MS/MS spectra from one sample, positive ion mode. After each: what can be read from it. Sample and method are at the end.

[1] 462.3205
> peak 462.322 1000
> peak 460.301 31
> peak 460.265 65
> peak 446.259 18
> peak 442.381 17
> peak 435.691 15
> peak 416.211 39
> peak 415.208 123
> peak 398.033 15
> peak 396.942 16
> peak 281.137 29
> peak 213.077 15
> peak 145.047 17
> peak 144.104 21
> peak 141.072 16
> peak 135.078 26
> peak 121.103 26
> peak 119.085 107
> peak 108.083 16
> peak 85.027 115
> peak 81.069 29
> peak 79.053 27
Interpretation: Tentative composition C27H44NO5+. This scan alone may not settle the call. Retention time: 7.5 min.

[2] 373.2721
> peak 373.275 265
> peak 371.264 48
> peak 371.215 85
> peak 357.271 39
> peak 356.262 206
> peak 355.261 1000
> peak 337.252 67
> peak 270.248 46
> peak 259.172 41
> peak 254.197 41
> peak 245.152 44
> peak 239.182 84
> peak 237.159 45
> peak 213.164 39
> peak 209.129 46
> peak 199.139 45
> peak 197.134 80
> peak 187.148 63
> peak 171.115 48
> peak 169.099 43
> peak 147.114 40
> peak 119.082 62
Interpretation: C24H37O3+; most likely C24H36O3 as [M+H]+. No structure assigned. Class: Steroids and steroid derivatives. Confidence 0.83. Retention time: 6.8 min.

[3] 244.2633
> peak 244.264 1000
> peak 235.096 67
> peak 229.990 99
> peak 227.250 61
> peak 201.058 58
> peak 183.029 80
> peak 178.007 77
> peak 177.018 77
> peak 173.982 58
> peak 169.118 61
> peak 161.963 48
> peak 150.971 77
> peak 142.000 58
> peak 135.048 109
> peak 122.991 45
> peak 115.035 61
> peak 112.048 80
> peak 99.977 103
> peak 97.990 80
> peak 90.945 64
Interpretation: Tentative composition C15H34NO+. This scan alone may not settle the call. Retention time: 7.2 min.

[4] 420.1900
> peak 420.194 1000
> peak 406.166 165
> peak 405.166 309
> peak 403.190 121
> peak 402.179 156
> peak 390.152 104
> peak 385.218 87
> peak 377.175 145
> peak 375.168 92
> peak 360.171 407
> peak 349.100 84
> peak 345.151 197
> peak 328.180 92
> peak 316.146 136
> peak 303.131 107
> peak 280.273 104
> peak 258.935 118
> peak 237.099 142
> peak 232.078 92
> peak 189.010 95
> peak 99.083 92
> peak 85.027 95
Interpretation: Mass differences fit H2O to 402.179, CH3NO to 375.168, C2H4O2 to 360.171. Retention time: 7.4 min.

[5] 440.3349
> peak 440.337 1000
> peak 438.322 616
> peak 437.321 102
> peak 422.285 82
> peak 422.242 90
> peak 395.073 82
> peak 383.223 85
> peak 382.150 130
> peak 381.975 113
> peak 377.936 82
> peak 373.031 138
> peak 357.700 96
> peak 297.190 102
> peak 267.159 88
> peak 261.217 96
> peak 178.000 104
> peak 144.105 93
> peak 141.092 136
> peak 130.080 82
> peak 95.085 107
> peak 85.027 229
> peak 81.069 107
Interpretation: Tentative composition C25H46NO5+. Retention time: 7.1 min.

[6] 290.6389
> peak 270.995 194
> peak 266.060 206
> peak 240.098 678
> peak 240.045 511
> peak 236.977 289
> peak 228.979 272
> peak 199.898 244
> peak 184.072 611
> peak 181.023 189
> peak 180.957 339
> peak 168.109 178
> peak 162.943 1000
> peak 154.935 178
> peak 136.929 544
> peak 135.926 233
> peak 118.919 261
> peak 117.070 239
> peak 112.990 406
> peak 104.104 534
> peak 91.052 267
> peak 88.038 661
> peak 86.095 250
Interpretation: By mass alone: 88.038 C3H6NO2+, 86.095 C5H12N+. Retention time: 7.9 min.

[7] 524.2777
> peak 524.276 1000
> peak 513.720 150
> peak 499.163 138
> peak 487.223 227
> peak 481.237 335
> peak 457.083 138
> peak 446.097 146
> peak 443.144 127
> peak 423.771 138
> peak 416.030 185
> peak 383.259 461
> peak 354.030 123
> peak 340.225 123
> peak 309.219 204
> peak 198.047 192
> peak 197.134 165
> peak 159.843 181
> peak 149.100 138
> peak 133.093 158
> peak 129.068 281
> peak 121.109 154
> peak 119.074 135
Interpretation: Mass differences fit C2H8NO4P to 383.259. Retention time: 6.9 min.

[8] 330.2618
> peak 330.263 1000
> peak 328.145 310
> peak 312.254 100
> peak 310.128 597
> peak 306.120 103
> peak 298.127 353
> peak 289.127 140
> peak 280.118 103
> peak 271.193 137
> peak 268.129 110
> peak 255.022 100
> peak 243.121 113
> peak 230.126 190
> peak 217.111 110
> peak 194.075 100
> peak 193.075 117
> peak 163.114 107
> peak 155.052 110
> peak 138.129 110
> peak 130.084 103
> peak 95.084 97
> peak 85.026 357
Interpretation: Tentative composition C18H36NO4+. Some main peaks are unassigned, so the spectrum may be mixed. Retention time: 6.8 min.

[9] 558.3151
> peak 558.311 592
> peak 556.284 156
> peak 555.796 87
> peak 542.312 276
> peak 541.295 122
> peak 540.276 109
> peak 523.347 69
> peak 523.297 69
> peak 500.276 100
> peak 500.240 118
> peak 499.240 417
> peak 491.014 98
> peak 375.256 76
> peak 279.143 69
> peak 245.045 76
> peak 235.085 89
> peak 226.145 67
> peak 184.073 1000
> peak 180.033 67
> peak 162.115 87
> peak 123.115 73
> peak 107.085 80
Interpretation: Ranked ion formulas (unconfirmed): C28H49NO8P+ (67% of fragment height). Mass differences fit C3H9N to 499.240. By mass alone: 107.085 C8H11+. Retention time: 6.9 min.

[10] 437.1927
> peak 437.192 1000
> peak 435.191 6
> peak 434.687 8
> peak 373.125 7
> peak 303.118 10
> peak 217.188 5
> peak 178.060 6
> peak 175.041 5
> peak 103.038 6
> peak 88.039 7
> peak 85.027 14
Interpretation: Tentative composition C24H30NaO6+. This ion alone may not settle the call. Retention time: 7.5 min.

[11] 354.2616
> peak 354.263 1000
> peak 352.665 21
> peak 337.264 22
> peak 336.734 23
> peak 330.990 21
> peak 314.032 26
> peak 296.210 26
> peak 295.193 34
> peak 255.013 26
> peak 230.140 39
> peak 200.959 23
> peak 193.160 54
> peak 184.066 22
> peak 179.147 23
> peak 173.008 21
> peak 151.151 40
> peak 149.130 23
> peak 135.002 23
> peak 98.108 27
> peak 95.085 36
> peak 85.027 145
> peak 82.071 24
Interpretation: Tentative composition C20H36NO4+. Retention time: 6.8 min.

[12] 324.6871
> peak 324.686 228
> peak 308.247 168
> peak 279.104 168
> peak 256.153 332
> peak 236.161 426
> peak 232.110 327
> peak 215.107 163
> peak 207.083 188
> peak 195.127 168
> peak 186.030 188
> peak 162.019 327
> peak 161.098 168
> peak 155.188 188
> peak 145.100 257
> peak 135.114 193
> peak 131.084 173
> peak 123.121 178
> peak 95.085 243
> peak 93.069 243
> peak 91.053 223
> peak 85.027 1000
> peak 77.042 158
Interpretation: By mass alone: 95.085 C7H11+. Retention time: 6.7 min.

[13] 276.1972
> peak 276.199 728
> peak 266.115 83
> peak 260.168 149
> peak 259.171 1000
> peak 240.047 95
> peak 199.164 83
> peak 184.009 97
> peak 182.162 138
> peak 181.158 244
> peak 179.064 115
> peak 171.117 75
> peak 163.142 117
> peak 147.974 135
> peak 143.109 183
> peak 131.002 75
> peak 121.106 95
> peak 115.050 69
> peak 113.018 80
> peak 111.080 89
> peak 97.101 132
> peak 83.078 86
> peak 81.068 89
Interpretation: Ranked ion formulas (unconfirmed): C14H30NO2S+ (42% of fragment height). Mass differences fit NH3 to 259.171. By mass alone: 97.101 C7H13+. Retention time: 6.5 min.

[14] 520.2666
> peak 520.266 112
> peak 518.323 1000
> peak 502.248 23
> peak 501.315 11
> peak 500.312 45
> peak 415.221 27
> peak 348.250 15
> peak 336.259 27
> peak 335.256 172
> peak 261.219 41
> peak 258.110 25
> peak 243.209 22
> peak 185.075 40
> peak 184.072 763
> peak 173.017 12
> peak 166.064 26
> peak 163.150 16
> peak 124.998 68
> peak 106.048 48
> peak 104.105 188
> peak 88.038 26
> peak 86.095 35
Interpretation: Ion formula C24H43NO9P+; adduct and structure open. Class: Glycerophospholipids. Confidence 0.95. Retention time: 7.9 min.

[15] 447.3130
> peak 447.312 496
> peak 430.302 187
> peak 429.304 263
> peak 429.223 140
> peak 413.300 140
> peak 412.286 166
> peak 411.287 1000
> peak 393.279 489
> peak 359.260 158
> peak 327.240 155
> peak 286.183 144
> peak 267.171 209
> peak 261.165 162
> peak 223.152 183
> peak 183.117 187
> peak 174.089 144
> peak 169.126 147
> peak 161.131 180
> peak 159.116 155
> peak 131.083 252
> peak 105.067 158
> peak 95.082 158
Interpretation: Tentative composition C27H43O5+. This scan alone may not settle the call. Retention time: 7.3 min.

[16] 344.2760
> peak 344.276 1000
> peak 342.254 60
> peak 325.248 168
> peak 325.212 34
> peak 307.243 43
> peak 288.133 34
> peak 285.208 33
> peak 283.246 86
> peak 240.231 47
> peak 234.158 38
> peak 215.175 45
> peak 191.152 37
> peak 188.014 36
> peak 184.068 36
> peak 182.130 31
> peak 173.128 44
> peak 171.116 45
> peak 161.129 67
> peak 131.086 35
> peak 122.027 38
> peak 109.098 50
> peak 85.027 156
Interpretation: Tentative composition C19H38NO4+. This scan alone may not settle the call. Retention time: 7.3 min.

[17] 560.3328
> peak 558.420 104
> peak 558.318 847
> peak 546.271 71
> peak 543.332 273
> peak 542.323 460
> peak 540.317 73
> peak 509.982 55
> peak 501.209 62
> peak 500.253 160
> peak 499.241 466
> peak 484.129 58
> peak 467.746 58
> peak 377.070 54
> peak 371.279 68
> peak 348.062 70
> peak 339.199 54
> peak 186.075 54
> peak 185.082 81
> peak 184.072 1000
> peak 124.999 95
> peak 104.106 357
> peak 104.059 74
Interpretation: Tentatively the lipid PC 20:3 (C28H50NO8P, [M+H]+). Confidence 0.58. Retention time: 6.9 min.

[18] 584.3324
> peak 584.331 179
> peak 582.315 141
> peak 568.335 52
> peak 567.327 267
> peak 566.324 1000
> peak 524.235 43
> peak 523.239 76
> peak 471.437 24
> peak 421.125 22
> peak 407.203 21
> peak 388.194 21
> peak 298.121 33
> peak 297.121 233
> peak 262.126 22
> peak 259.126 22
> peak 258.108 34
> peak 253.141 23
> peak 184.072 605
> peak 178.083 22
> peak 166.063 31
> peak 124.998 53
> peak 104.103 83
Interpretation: C30H51NO8P+; most likely C30H50NO8P as [M+H]+. No structure assigned. Class: Glycerophospholipids. Confidence 0.89. Retention time: 7.0 min.

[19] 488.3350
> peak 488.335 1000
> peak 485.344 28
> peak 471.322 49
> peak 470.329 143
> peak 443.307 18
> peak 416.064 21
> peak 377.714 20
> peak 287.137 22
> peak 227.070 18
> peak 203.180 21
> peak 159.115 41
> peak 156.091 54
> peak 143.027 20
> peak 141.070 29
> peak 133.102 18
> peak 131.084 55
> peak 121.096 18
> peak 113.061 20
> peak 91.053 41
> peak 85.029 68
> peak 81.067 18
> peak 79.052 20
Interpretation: Tentative composition C29H46NO5+. Retention time: 7.1 min.

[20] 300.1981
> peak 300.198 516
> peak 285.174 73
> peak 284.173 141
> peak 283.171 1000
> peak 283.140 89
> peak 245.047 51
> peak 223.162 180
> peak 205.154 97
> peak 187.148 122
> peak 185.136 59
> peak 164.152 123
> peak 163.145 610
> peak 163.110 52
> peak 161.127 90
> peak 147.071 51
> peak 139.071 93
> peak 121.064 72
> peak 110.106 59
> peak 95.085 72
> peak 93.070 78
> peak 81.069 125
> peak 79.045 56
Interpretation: Mass differences fit NH3 to 283.171. By mass alone: 95.085 C7H11+, 93.070 C7H9+, 81.069 C6H9+. Retention time: 6.6 min.

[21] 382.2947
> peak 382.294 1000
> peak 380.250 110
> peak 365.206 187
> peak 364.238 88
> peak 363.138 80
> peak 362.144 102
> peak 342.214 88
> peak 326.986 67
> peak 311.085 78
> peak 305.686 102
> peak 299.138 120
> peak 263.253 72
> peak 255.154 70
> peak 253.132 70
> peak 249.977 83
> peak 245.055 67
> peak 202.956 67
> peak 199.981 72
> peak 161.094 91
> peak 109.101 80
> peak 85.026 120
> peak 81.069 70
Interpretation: Tentative composition C22H40NO4+. This scan alone may not settle the call. Retention time: 7.3 min.

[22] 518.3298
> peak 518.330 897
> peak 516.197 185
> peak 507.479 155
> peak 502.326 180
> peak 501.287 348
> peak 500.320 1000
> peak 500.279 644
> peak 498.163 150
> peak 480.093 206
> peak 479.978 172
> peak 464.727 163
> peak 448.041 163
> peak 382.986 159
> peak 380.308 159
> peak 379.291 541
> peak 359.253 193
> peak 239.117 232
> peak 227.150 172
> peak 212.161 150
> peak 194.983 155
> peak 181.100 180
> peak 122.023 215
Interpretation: Mass differences fit H2O to 500.320. Retention time: 7.2 min.

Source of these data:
Organism: Mus musculus
Mass spectrometer: maXis
Health: autism spectrum disorder model
Project: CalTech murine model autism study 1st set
